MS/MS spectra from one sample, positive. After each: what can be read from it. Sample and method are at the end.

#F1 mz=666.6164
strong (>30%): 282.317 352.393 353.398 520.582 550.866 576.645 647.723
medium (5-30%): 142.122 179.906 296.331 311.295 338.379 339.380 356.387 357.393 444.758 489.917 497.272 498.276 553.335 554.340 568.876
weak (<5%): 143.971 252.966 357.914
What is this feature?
Ion formula C45H80NO2+; adduct and structure open. A better scan would help confirm this. Retention time: 72.7 min.

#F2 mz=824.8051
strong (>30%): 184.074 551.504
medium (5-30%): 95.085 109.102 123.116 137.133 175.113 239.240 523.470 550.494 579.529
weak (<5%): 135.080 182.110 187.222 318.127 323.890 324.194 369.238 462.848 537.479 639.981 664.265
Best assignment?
Fragments with one fitting formula: 137.133 C10H17+, 109.102 C8H13+, 95.085 C7H11+. No formula scored well. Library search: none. Retention time: 72.7 min.

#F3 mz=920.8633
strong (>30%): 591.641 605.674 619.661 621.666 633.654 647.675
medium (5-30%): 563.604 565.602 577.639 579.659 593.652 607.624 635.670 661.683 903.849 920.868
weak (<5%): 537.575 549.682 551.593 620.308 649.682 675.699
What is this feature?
Tentative composition C58H114NO6+. A better scan would help confirm this. Retention time: 72.8 min.

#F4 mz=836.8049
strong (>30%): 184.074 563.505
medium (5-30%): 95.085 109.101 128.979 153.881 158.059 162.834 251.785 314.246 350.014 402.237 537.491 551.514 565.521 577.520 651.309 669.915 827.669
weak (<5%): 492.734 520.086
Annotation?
Fragments with one fitting formula: 109.101 C8H13+, 95.085 C7H11+. No formula scored well. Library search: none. Retention time: 72.8 min.

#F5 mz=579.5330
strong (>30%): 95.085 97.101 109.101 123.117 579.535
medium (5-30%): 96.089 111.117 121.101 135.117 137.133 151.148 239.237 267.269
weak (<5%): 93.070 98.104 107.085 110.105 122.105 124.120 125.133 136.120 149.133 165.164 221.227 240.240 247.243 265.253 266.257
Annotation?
Tentative composition C37H71O4+. Retention time: 72.8 min.
Peaks:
  93.070 C7H9+
  95.085 C7H11+
  97.101 C7H13+
  109.101 C8H13+
  111.117 C8H15+
  121.101 C9H13+
  123.117 C9H15+
  125.133 C9H17+
  135.117 C10H15+
  137.133 C10H17+
  149.133 C11H17+
  151.148 C11H19+
  165.164 C12H21+
  221.227 C16H29+
  239.237 C16H31O+
  267.269 C18H35O+
  579.535 C37H71O4+ (precursor)

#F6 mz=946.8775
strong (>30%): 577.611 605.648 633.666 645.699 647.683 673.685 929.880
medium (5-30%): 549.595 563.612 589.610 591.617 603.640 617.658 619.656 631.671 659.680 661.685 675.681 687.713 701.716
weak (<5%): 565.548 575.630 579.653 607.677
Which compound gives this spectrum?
Tentative composition C60H116NO6+. Retention time: 72.9 min.

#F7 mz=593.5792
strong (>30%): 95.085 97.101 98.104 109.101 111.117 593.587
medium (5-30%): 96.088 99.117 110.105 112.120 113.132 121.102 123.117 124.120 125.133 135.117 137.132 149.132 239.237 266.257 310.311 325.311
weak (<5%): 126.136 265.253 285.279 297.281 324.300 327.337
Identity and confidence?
Fragments with one fitting formula: 149.132 C11H17+, 137.132 C10H17+, 135.117 C10H15+, 125.133 C9H17+, 123.117 C9H15+, 121.102 C9H13+, 113.132 C8H17+, 111.117 C8H15+, 109.101 C8H13+, 99.117 C7H15+, 97.101 C7H13+, 95.085 C7H11+. No formula scored well. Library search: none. Retention time: 72.9 min.

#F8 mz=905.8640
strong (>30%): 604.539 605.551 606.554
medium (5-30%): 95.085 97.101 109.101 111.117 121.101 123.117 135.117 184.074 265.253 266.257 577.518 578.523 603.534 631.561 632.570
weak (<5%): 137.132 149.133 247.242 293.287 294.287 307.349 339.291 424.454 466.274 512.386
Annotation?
Tentative composition C57H113N2O5+. This ion alone may not settle the call. Retention time: 72.9 min.

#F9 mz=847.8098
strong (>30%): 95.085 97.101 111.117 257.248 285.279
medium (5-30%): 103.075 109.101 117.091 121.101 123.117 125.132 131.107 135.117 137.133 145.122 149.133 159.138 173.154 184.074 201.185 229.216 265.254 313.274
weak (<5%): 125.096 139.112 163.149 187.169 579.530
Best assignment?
Tentative composition C55H107O5+. Retention time: 72.9 min.
Peaks:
  95.085 C7H11+
  97.101 C7H13+
  103.075 C5H11O2+
  109.101 C8H13+
  111.117 C8H15+
  117.091 C6H13O2+
  121.101 C9H13+
  123.117 C9H15+
  125.096 C8H13O+
  125.132 C9H17+
  131.107 C7H15O2+
  135.117 C10H15+
  137.133 C10H17+
  145.122 C8H17O2+
  149.133 C11H17+
  159.138 C9H19O2+
  163.149 C12H19+
  173.154 C10H21O2+
  184.074 C9H12O4+•
  187.169 C11H23O2+
  201.185 C12H25O2+
  229.216 C14H29O2+
  257.248 C16H33O2+
  265.254 C18H33O+
  285.279 C18H37O2+
  313.274 C19H37O3+

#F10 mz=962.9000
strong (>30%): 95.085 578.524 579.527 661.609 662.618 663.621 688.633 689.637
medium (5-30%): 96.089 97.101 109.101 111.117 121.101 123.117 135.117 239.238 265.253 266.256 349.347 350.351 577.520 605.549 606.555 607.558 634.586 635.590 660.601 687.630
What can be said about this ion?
Tentative composition C61H118NO6+. The selected precursor is its M+2 isotope peak. Retention time: 73.1 min.

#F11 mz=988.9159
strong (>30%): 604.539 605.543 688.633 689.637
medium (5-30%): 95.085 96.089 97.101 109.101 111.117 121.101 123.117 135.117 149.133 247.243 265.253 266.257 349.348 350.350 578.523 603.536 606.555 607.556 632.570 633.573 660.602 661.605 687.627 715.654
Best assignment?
Tentative composition C63H120NO6+. The selected precursor is its M+2 isotope peak. Retention time: 73.1 min.

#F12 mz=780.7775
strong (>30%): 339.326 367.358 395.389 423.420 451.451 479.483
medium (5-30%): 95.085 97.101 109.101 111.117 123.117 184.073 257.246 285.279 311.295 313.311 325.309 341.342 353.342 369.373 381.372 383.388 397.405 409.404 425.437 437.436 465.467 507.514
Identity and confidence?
Tentative composition C50H102NO4+. Retention time: 73.1 min.
Peaks:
  95.085 C7H11+
  97.101 C7H13+
  109.101 C8H13+
  111.117 C8H15+
  123.117 C9H15+
  285.279 C18H37O2+
  311.295 C20H39O2+
  313.311 C20H41O2+
  339.326 C22H43O2+
  341.342 C22H45O2+
  353.342 C23H45O2+
  367.358 C24H47O2+
  369.373 C24H49O2+
  381.372 C25H49O2+
  383.388 C25H51O2+
  395.389 C26H51O2+
  397.405 C26H53O2+
  409.404 C27H53O2+
  423.420 C28H55O2+
  425.437 C28H57O2+
  437.436 C29H57O2+
  451.451 C30H59O2+
  465.467 C31H61O2+
  479.483 C32H63O2+
  507.514 C34H67O2+

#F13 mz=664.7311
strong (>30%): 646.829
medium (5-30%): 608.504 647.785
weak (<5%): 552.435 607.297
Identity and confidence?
Reads as inorganic or metal-containing ion. Retention time: 73.1 min.

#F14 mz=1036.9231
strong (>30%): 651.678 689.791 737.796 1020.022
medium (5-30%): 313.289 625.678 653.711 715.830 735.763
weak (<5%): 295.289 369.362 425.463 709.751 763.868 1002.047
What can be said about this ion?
Tentative composition C67H122NO6+. Retention time: 73.1 min.

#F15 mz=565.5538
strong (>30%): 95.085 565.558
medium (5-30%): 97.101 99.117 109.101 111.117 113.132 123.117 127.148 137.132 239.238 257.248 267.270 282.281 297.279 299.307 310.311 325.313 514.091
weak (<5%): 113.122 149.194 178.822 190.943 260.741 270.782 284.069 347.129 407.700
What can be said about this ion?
Ranked ion formulas (unconfirmed): C37H73O3+, score 0.87. The first would be C37H72O3 as [M+H]+. If C37H73O3+: assigned ions: 297.279 C19H37O2+, 267.270 C18H35O+, 257.248 C16H33O2+, 239.238 C16H31O+, 137.132 C10H17+, 127.148 C9H19+, 123.117 C9H15+, 113.132 C8H17+, 111.117 C8H15+, 109.101 C8H13+, 99.117 C7H15+, 97.101 C7H13+, 95.085 C7H11+. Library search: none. Retention time: 73.2 min.

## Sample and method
Organism or sample type: Homo sapiens
Acquired on: LTQ Orbitrap Velos
Study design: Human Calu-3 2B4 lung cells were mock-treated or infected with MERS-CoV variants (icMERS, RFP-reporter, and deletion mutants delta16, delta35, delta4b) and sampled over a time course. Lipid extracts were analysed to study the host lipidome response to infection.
This injection: material: Calu-3 2B4 cells; method: lipidomics, positive mode; time: 12 hours; treatment: MERS-CoV delta4b mutant infection
Project: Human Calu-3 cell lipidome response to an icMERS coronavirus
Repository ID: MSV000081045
